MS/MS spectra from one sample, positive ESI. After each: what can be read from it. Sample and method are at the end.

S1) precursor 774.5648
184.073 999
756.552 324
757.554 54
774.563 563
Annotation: C42H81NO9P+; most likely C42H80NO9P as [M+H]+. No structure assigned. Class: Glycerophospholipids. (p = 0.79).
Peak formulas, by exact mass: 184.073 C5H15NO4P+ | 756.552 C42H79NO8P+ (H2O lost) | 774.563 C42H81NO9P+ (precursor)

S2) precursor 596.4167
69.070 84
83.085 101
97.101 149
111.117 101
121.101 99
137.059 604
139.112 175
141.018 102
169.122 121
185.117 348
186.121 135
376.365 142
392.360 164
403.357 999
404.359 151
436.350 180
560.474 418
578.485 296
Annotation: C33H58NO8+; most likely C33H54O8 as [M+NH4]+. No structure assigned. (p = 0.73).
Peak formulas, by exact mass: 69.070 C5H9+ | 83.085 C6H11+ | 97.101 C7H13+ | 111.117 C8H15+ | 121.101 C9H13+ | 137.059 C8H9O2+ | 139.112 C9H15O+ | 141.018 C6H5O4+ | 169.122 C10H17O2+ | 185.117 C10H17O3+ | 403.357 C27H47O2+

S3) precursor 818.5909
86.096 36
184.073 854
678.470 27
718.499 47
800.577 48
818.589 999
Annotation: Likely the lipid PC 36:2;O2 (C44H84NO10P, [M+H]+). (p = 0.81).
Peak formulas, by exact mass: 86.096 C5H12N+ | 184.073 C5H15NO4P+ | 718.499 C38H73NO9P+ | 800.577 C44H83NO9P+ (H2O lost) | 818.589 C44H85NO10P+ (precursor)

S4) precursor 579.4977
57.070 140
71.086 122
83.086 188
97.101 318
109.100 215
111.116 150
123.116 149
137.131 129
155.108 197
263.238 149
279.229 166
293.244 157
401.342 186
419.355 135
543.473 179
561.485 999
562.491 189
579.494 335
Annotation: Best ion formula, uncertain: C36H67O5+. (p = 0.89).
Peak formulas, by exact mass: 57.070 C4H9+ | 71.086 C5H11+ | 83.086 C6H11+ | 97.101 C7H13+ | 109.100 C8H13+ | 111.116 C8H15+ | 123.116 C9H15+ | 561.485 C36H65O4+ (H2O lost) | 579.494 C36H67O5+ (precursor)

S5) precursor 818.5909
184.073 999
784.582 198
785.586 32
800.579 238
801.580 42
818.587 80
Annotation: Tentatively the lipid PC 36:2;O2 (C44H84NO10P, [M+H]+). (p = 0.55).
Peak formulas, by exact mass: 184.073 C5H15NO4P+ | 800.579 C44H83NO9P+ (H2O lost) | 818.587 C44H85NO10P+ (precursor)

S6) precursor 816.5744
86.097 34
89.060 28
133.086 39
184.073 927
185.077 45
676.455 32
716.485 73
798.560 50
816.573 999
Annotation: Best ion formula, uncertain: C44H83NO10P+. (p = 0.81).
Peak formulas, by exact mass: 184.073 C5H15NO4P+ | 716.485 C38H71NO9P+ | 816.573 C44H83NO10P+ (precursor)

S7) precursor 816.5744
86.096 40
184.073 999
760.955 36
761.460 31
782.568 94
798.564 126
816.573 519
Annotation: Best ion formula, uncertain: C44H83NO10P+. This ion alone may not settle the call. (p = 0.70).
Peak formulas, by exact mass: 184.073 C5H15NO4P+ | 798.564 C44H81NO9P+ (H2O lost) | 816.573 C44H83NO10P+ (precursor)

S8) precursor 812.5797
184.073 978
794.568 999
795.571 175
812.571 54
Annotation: C45H83NO9P+; most likely C45H82NO9P as [M+H]+. No structure assigned. Class: Glycerophospholipids. (p = 0.87).
Peak formulas, by exact mass: 184.073 C5H15NO4P+ | 794.568 C45H81NO8P+ (H2O lost) | 812.571 C45H83NO9P+ (precursor)

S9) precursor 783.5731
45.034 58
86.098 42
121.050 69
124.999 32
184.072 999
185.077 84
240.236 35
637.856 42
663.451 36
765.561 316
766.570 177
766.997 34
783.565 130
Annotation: Losses from the precursor: H2O to 765.561. By mass alone: 121.050 C4H9O4+, 45.034 C2H5O+.

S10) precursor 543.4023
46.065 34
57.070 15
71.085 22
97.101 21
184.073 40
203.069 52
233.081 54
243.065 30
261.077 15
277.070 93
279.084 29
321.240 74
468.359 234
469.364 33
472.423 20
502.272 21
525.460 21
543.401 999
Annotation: By mass alone: 97.101 C7H13+, 71.085 C5H11+, 46.065 C2H8N+.

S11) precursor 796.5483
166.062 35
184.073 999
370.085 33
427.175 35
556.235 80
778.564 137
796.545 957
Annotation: Tentatively the lipid PC 36:5;O (C44H78NO9P, [M+H]+). (p = 0.68).
Peak formulas, by exact mass: 184.073 C5H15NO4P+ | 796.545 C44H79NO9P+ (precursor)

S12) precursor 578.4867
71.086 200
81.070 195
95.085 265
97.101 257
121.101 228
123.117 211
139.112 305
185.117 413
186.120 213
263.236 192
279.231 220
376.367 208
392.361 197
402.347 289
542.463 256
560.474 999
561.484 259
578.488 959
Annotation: By mass alone: 139.112 C9H15O+, 123.117 C9H15+, 121.101 C9H13+, 97.101 C7H13+, 95.085 C7H11+, 81.070 C6H9+, 71.086 C5H11+.

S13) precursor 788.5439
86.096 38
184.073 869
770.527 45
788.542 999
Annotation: Likely the lipid PS 36:2 (C42H78NO10P, [M+H]+). (p = 0.84).
Peak formulas, by exact mass: 86.096 C5H12N+ | 184.073 C5H15NO4P+ | 788.542 C42H79NO10P+ (precursor)

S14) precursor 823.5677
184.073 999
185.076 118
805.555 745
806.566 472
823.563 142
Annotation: Best ion formula, uncertain: C46H81NO9P+. What was isolated is the M+1 isotope of that ion.

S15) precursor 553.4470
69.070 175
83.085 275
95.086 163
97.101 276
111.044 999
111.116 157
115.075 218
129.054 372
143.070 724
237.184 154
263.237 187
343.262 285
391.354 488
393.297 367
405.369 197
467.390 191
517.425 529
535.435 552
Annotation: Losses from the precursor: H2O to 535.435, 2 H2O to 517.425. By mass alone: 143.070 C7H11O3+, 129.054 C6H9O3+, 111.116 C8H15+, 111.044 C6H7O2+, 97.101 C7H13+, 95.086 C7H11+, 83.085 C6H11+, 69.070 C5H9+.

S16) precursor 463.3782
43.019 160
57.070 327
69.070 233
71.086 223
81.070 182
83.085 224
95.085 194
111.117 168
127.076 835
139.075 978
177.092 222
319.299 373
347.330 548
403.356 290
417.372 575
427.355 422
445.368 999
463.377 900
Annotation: C29H51O4+; most likely C29H50O4 as [M+H]+. No structure assigned. (p = 0.85).
Peak formulas, by exact mass: 43.019 C2H3O+ | 57.070 C4H9+ | 69.070 C5H9+ | 71.086 C5H11+ | 81.070 C6H9+ | 83.085 C6H11+ | 95.085 C7H11+ | 111.117 C8H15+ | 127.076 C7H11O2+ | 139.075 C8H11O2+ | 319.299 C22H39O+ | 347.330 C24H43O+ | 403.356 C27H47O2+ (C2H4O2 lost) | 417.372 C28H49O2+ (CH2O2 lost) | 445.368 C29H49O3+ (H2O lost) | 463.377 C29H51O4+ (precursor)
Candidates for C29H50O4 [M+H]+, with the chance of each: Alpha-Tocospiro A, CC(=O)C1(O)C(C)=C(C)C(=O)C12CCC(C)(CCCC(C)CCCC(C)CCCC(C)C)O2: 0.15 | CC(=O)C12OC(C)(CCCC(C)CCCC(C)CCCC(C)C)CCC1(O)C(=O)C(C)=C2C: 0.09 | CC1=C(CCC(C)(O)CCCC(C)CCCC(C)CCCC(C)C)C(=O)C2(C)OC2(C)C1=O: 0.05 | CC1=C(C)C(=O)C2(C)OC(C)(CCCC(C)CCCC(C)CCCC(C)C)CCC2(O)C1=O: 0.04 | CC1=C(C)C(=O)C2(CCC(C)(O)CCCC(C)CCCC(C)CCCC(C)C)OC2(C)C1=O: 0.04 | something else: 0.63

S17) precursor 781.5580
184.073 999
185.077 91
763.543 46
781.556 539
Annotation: Likely the lipid PC 36:5 (C44H78NO8P, [M+H]+). What was isolated is the M+1 isotope of that ion. (p = 0.88).

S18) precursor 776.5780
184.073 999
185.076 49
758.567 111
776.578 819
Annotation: Likely the lipid PC 34:1;O (C42H82NO9P, [M+H]+). (p = 0.73).
Peak formulas, by exact mass: 184.073 C5H15NO4P+ | 758.567 C42H81NO8P+ (H2O lost) | 776.578 C42H83NO9P+ (precursor)

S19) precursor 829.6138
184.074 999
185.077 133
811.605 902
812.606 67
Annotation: Tentatively the lipid PC 38:3;O (C46H86NO9P, [M+H]+). What was isolated is the M+1 isotope of that ion. (p = 0.68).

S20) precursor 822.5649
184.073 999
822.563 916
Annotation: Likely the lipid PC 38:6;O (C46H80NO9P, [M+H]+). (p = 0.88).
Peak formulas, by exact mass: 184.073 C5H15NO4P+ | 822.563 C46H81NO9P+ (precursor)

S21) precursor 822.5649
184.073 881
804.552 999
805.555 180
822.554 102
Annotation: Likely the lipid PC 38:6;O (C46H80NO9P, [M+H]+). (p = 0.81).
Peak formulas, by exact mass: 184.073 C5H15NO4P+ | 804.552 C46H79NO8P+ (H2O lost) | 822.554 C46H81NO9P+ (precursor)

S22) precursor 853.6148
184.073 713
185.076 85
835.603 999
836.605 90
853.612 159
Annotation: Best ion formula, uncertain: C48H87NO9P+. What was isolated is the M+1 isotope of that ion.

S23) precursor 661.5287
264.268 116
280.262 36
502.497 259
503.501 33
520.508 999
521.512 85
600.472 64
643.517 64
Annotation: Likely the lipid PE-Cer 34:1;O2 (C36H73N2O6P, [M+H]+). (p = 0.73).
Peak formulas, by exact mass: 264.268 C18H34N+ | 502.497 C34H64NO+ | 520.508 C34H66NO2+ | 600.472 C34H67NO5P+ (C2H7NO lost) | 643.517 C36H72N2O5P+ (H2O lost)

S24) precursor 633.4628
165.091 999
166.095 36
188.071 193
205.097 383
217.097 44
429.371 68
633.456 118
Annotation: Best ion formula, uncertain: C40H61N2O4+. (p = 0.66).
Peak formulas, by exact mass: 165.091 C10H13O2+ | 188.071 C11H10NO2+ | 205.097 C11H13N2O2+ | 217.097 C12H13N2O2+ | 429.371 C29H49O2+ | 633.456 C40H61N2O4+ (precursor)

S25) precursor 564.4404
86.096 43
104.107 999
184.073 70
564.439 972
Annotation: C30H63NO6P+; most likely C30H62NO6P as [M+H]+. No structure assigned. (p = 0.94).
Peak formulas, by exact mass: 86.096 C5H12N+ | 104.107 C5H14NO+ | 184.073 C5H15NO4P+ | 564.439 C30H63NO6P+ (precursor)

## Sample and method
Organism: Homo sapiens
Mass spectrometer: 6545 Q-TOF LC/MS
Study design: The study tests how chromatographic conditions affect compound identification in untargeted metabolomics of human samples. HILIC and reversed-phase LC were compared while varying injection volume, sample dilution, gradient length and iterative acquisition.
Dose: 20 uL injection
Title: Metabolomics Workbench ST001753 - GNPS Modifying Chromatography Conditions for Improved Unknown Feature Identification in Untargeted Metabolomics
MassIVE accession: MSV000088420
